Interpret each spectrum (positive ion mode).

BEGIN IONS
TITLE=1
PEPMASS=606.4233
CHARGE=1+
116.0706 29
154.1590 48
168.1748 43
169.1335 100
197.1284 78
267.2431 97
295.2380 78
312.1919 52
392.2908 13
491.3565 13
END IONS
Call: By mass alone: 169.1335 C9H17N2O+, 168.1748 C11H22N+, 154.1590 C10H20N+, 116.0706 C5H10NO2+. Ranked ion formulas (unconfirmed): C32H56N5O6+, score 0.20. RT 8.5 min.

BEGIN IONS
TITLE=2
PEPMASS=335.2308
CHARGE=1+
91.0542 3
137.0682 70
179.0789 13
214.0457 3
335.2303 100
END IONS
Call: Tentative composition C17H32N2NaO3+. (p = 0.83). RT 8.6 min.
Candidates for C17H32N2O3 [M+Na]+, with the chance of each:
CCCCCCCCCC1=NCCN1CCOCCC(=O)O, p=0.14
other, p=0.86
Fragment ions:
91.0542 = C7H7+
137.0682 = C5H10N2NaO+
179.0789 = C7H12N2NaO2+
335.2303 = C17H32N2NaO3+ precursor

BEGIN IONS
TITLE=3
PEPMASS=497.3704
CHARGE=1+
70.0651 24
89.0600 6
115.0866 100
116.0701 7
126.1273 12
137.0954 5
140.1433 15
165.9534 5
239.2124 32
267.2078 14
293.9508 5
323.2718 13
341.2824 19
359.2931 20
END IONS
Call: By mass alone: 140.1433 C9H18N+, 126.1273 C8H16N+, 116.0701 C5H10NO2+, 115.0866 C5H11N2O+, 89.0600 C4H9O2+, 70.0651 C4H8N+. Ranked ion formulas (unconfirmed): C26H49N4O5+, score 0.26. RT 8.6 min.

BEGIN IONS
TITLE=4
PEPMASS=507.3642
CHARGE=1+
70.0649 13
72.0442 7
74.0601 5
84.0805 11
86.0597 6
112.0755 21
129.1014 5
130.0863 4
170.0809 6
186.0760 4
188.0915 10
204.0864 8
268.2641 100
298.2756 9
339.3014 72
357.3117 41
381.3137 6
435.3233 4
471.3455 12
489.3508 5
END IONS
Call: Ranked ion formulas (unconfirmed): C25H51N2O8+, score 0.55. Top candidate: [M+H]+ of C25H50N2O8. Assuming C25H51N2O8+: main product ions: 435.3233 C25H43N2O4+, 357.3117 C20H41N2O3+, 339.3014 C20H39N2O2+, 268.2641 C17H34NO+, 204.0864 C8H14NO5+, 188.0915 C8H14NO4+, 186.0760 C8H12NO4+, 170.0809 C8H12NO3+, 130.0863 C6H12NO2+, 129.1014 C6H13N2O+, 112.0755 C6H10NO+, 86.0597 C4H8NO+, 84.0805 C5H10N+, 74.0601 C3H8NO+, 72.0442 C3H6NO+, 70.0649 C4H8N+. RT 8.7 min.

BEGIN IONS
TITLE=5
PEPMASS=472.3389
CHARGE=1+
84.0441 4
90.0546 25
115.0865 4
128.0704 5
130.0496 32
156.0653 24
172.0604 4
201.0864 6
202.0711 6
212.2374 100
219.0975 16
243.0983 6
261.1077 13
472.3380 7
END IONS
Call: By mass alone: 130.0496 C5H8NO3+, 90.0546 C3H8NO2+. RT 8.6 min.

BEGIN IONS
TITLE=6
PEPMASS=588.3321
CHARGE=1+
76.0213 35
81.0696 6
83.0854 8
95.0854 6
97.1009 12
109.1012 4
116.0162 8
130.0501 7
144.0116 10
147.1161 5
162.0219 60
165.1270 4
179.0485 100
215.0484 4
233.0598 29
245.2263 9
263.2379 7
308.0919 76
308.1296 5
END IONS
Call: Likely formula C28H49N3O8S ([M+H]+, ion C28H50N3O8S+). Likely class: Carboxylic acids and derivatives. (p = 0.87). RT 8.5 min.
Fragment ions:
76.0213 = C2H6NS+
81.0696 = C6H9+
83.0854 = C6H11+
95.0854 = C7H11+
97.1009 = C7H13+
109.1012 = C8H13+
116.0162 = C4H6NOS+
130.0501 = C5H8NO3+
144.0116 = C5H6NO2S+
147.1161 = C11H15+
162.0219 = C5H8NO3S+
165.1270 = C11H17O+
245.2263 = C18H29+
263.2379 = C18H31O+
308.1296 = C19H18NO3+

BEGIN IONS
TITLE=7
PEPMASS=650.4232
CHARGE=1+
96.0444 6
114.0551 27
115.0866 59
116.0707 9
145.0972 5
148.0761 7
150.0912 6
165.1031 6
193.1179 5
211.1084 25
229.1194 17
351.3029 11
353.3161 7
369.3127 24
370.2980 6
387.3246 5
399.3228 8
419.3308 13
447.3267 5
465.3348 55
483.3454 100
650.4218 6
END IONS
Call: By mass alone: 145.0972 C6H13N2O2+, 116.0707 C5H10NO2+, 115.0866 C5H11N2O+, 114.0551 C5H8NO2+, 96.0444 C5H6NO+. RT 8.6 min.

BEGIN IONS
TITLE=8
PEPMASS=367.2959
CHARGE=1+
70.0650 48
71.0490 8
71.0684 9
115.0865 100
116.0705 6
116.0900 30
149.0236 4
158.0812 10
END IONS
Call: Tentative composition C21H39N2O3+. (p = 0.61). RT 8.5 min.
Candidates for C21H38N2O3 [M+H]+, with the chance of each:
CCCCCCCCCCCCCC(=O)CC(=O)NC1CCCNC1=O (in silico), p=0.14
other, p=0.86
Fragment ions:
70.0650 = C4H8N+
71.0490 = C4H7O+
115.0865 = C5H11N2O+
116.0705 = C5H10NO2+
149.0236 = C8H5O3+
158.0812 = C7H12NO3+

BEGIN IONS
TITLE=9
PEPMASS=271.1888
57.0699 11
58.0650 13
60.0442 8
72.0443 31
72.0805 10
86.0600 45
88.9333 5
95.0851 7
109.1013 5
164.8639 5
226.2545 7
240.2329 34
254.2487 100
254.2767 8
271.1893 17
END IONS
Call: By mass alone: 109.1013 C8H13+, 95.0851 C7H11+, 72.0805 C4H10N+, 60.0442 C2H6NO+, 58.0650 C3H8N+, 57.0699 C4H9+. RT 8.5 min.

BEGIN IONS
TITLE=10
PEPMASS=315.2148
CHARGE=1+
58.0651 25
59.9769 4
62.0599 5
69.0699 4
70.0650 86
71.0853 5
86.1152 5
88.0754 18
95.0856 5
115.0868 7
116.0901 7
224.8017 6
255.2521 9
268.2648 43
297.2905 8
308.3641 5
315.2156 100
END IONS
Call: By mass alone: 115.0868 C5H11N2O+, 95.0856 C7H11+, 88.0754 C4H10NO+, 71.0853 C5H11+, 70.0650 C4H8N+, 69.0699 C5H9+, 62.0599 C2H8NO+, 58.0651 C3H8N+. RT 8.6 min.

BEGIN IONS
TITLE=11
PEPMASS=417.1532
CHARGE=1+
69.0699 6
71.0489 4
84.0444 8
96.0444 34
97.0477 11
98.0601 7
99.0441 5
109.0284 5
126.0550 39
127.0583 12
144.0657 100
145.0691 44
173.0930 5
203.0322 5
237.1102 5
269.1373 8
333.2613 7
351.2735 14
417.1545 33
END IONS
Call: By mass alone: 144.0657 C6H10NO3+, 126.0550 C6H8NO2+, 109.0284 C6H5O2+, 99.0441 C5H7O2+, 98.0601 C5H8NO+, 96.0444 C5H6NO+, 84.0444 C4H6NO+, 69.0699 C5H9+. RT 8.6 min.

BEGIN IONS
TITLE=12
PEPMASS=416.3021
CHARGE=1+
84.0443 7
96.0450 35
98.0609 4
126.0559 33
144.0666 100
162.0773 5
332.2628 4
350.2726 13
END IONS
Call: By mass alone: 96.0450 C5H6NO+, 84.0443 C4H6NO+. RT 8.6 min.

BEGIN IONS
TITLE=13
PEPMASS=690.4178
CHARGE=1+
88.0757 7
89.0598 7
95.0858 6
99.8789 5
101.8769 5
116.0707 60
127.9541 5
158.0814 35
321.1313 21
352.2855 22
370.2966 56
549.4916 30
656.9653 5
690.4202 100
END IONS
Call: By mass alone: 158.0814 C7H12NO3+, 116.0707 C5H10NO2+, 95.0858 C7H11+, 89.0598 C4H9O2+, 88.0757 C4H10NO+. RT 8.6 min.

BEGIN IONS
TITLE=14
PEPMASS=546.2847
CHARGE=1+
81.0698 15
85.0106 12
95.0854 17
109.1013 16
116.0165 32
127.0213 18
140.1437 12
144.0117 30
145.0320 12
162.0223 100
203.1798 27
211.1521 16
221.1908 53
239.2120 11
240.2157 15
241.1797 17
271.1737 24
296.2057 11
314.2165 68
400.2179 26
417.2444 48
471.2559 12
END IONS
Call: By mass alone: 140.1437 C9H18N+, 109.1013 C8H13+, 95.0854 C7H11+, 81.0698 C6H9+. RT 8.6 min.

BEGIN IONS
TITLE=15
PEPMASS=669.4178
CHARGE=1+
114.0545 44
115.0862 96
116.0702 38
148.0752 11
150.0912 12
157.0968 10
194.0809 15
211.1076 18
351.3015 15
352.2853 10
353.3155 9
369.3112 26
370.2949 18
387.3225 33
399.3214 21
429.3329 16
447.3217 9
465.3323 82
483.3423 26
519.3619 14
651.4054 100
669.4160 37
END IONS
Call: Mass differences fit H2O to 651.4054. By mass alone: 150.0912 C9H12NO+, 116.0702 C5H10NO2+, 115.0862 C5H11N2O+, 114.0545 C5H8NO2+. RT 8.6 min.

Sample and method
Sample origin: Burkholderia
Acquired on: Orbitrap ID-X
Preparation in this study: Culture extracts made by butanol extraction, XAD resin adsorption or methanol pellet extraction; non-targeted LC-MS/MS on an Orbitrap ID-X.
Method: Orbitrap ID-X LC-MS/MS
Extract: butanol
Medium: M20
Title: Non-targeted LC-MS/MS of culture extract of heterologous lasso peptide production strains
